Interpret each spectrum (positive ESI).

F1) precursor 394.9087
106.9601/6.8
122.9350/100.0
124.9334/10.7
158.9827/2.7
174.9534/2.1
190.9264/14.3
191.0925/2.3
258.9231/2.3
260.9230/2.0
Reads as inorganic or metal-containing ion. (p = 0.80). Observed at 1.2 min.

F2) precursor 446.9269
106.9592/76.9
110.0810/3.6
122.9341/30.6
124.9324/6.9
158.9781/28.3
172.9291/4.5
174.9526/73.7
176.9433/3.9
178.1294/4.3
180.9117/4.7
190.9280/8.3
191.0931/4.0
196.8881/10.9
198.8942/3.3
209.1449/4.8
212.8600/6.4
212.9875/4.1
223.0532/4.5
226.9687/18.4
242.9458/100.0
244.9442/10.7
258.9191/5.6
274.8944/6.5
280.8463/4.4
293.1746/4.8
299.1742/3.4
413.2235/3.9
Reads as inorganic or metal-containing ion. (p = 0.80). Observed at 1.2 min.

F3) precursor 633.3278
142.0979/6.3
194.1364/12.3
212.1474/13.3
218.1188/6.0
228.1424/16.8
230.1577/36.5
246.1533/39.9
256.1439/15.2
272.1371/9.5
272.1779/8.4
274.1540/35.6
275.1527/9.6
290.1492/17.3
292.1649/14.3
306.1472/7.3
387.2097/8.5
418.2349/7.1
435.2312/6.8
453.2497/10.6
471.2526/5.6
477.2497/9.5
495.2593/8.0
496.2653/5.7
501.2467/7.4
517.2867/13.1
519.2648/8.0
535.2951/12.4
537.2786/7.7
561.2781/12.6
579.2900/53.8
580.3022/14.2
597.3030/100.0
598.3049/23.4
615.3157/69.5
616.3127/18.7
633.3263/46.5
Mass differences fit H2O to 615.3157, 2 H2O to 597.3030. Observed at 1.4 min.

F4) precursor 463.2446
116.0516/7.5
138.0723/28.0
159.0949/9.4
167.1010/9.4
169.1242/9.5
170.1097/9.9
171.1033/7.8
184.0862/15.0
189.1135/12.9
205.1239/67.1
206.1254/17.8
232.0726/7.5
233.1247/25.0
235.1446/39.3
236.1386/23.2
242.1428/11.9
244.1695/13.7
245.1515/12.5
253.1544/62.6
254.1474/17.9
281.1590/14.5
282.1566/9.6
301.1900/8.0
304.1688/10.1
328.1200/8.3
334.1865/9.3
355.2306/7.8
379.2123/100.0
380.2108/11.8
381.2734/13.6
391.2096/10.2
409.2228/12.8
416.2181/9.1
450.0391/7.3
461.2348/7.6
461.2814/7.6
Ranked ion formulas (unconfirmed): C24H35N2O7+, score 0.12. Small ions: 169.1242 C10H17O2+. Observed at 2.5 min.

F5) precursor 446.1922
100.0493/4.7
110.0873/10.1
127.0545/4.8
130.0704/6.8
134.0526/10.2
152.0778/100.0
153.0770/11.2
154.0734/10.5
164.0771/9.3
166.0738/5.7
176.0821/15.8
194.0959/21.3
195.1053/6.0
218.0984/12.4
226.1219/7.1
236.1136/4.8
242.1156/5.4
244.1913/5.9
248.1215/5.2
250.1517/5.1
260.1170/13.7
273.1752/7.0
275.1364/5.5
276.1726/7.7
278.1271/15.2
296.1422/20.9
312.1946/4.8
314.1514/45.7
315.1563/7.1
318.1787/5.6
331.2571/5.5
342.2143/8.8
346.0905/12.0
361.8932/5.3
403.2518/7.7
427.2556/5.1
Ranked ion formulas (unconfirmed): C22H28N3O7+, score 0.11. Mass differences fit C5H8O4 to 314.1514. Observed at 3.3 min.

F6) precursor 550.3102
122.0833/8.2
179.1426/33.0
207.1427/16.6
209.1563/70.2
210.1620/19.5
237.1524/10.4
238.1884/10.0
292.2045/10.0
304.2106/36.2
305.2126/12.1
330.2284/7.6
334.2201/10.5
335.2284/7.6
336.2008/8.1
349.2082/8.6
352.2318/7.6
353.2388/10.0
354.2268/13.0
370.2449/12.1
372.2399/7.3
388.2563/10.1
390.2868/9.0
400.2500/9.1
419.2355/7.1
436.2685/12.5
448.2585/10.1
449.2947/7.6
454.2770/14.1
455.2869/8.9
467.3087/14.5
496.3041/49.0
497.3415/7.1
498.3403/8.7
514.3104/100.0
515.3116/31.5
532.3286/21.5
Mass differences fit C6H10O5 to 388.2563, C6H12O6 to 370.2449. Observed at 4.0 min.

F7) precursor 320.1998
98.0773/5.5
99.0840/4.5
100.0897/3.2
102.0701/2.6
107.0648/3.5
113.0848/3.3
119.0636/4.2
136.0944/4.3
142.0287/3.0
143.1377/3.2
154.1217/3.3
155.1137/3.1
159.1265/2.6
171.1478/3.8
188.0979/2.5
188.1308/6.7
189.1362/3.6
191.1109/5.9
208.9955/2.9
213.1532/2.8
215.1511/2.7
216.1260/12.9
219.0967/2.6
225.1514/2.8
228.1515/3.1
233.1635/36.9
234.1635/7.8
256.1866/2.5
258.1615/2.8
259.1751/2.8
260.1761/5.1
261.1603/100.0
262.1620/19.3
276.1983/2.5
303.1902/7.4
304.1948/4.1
Ranked ion formulas (unconfirmed): C15H31NO4P+, score 0.21. Observed at 6.1 min.

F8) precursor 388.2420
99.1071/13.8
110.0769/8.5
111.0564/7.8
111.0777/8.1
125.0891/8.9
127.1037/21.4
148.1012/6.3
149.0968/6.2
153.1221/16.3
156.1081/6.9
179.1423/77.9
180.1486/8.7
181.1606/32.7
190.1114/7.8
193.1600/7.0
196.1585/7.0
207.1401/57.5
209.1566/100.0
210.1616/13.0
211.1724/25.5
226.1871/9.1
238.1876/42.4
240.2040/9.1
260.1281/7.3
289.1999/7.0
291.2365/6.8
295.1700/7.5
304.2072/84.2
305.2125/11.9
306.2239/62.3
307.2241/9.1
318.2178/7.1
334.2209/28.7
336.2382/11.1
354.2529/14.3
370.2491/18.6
Mass differences fit H2S to 354.2529. Small ions: 111.0564 C5H7N2O+. Observed at 6.7 min.

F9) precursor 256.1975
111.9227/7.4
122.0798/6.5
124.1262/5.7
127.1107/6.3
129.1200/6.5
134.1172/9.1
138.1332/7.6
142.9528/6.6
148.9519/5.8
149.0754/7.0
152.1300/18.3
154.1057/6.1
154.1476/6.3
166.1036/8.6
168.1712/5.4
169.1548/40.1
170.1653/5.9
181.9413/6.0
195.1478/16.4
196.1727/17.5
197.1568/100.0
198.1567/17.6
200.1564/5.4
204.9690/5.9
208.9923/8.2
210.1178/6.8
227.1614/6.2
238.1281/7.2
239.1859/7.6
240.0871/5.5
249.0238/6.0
Small ions: 134.1172 C6H16NO2+. Observed at 8.0 min.

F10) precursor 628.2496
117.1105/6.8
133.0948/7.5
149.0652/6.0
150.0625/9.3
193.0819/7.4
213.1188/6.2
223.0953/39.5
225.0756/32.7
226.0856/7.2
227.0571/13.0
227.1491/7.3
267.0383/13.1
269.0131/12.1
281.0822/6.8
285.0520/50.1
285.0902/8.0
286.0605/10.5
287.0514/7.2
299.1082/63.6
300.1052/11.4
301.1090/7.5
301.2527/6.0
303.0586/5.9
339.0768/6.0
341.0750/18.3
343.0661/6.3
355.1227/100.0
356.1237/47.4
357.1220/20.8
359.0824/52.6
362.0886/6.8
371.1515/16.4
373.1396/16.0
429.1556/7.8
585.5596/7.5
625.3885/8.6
Reads as siloxane background ion. This scan alone may not settle the call. (p = 0.88). Observed at 12.3 min.

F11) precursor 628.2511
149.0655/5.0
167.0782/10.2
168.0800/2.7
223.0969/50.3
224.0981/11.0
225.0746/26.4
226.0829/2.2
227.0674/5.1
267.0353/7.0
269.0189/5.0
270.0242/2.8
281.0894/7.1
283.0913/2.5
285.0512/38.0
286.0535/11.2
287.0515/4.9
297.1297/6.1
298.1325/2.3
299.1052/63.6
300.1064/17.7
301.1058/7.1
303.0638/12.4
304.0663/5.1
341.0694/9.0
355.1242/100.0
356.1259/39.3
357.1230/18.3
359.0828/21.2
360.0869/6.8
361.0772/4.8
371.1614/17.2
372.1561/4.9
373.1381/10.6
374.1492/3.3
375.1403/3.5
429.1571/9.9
Reads as siloxane background ion. This scan alone may not settle the call. (p = 0.92). Observed at 12.4 min.

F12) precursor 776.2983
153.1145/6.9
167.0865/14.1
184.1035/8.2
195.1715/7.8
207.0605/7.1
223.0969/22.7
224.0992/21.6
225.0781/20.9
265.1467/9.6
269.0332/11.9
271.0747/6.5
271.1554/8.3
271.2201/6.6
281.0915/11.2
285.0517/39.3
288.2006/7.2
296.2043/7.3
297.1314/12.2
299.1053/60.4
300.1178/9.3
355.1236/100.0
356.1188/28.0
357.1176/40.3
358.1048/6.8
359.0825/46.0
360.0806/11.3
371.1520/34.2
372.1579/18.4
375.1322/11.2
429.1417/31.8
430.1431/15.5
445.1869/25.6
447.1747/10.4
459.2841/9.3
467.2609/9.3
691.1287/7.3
Reads as siloxane background ion. This scan alone may not settle the call. (p = 0.71). Observed at 12.6 min.

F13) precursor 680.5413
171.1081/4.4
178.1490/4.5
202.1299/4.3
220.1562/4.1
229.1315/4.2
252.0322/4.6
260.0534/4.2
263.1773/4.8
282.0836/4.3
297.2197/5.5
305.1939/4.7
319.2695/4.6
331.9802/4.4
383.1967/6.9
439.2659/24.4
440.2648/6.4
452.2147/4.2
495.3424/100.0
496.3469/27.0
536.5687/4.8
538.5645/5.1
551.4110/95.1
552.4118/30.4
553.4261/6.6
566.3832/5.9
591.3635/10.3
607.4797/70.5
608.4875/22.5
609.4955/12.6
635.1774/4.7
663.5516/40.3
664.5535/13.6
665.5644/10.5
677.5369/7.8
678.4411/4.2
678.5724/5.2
Ranked ion formulas (unconfirmed): C35H74N3O9+, score 0.11. Observed at 12.8 min.

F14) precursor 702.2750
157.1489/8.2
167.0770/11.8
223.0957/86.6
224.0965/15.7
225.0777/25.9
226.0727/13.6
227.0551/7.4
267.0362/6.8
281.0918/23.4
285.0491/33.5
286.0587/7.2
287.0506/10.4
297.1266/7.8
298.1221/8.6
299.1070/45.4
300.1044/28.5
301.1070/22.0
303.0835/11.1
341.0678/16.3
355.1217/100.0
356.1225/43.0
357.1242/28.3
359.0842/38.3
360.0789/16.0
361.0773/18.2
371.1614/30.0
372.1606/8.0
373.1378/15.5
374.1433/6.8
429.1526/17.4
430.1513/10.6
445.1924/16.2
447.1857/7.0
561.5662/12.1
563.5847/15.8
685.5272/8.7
Reads as siloxane background ion. This scan alone may not settle the call. (p = 0.76). Observed at 12.8 min.

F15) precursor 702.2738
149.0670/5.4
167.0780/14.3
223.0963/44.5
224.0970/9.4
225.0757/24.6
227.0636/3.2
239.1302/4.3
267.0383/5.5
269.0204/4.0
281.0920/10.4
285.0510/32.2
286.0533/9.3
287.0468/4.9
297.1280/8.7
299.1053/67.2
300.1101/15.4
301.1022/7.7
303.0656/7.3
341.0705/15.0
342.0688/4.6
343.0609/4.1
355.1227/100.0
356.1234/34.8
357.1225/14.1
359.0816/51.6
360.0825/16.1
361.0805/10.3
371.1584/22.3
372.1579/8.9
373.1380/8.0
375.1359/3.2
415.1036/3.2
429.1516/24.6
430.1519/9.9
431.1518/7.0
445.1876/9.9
Reads as siloxane background ion. This scan alone may not settle the call. (p = 0.90). Observed at 12.9 min.

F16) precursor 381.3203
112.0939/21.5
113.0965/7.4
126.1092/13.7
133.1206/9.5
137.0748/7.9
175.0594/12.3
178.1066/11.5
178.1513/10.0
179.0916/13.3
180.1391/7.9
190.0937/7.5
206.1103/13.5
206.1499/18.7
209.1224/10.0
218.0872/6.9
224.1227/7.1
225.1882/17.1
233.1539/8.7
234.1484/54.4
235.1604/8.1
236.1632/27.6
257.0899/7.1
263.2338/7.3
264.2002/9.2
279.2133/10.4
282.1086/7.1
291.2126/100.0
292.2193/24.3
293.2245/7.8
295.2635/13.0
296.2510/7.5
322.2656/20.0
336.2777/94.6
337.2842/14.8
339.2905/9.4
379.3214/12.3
Small ions: 133.1206 C7H17O2+. Observed at 12.9 min.

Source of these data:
Organism listed for the study: Colostethus panamansis
Instrument: maXis
Study design: Bacterial isolates cultured from the skin of Panamanian rocket frogs were extracted and profiled by LC-MS/MS to map metabolites onto a 3D frog model. Isolates come from dorsal and ventral body regions of four frogs. Controls include an R2A medium blank and pure compounds.
Extract: ethyl acetate
Medium: R2A broth
Setting: dorsal skin
Data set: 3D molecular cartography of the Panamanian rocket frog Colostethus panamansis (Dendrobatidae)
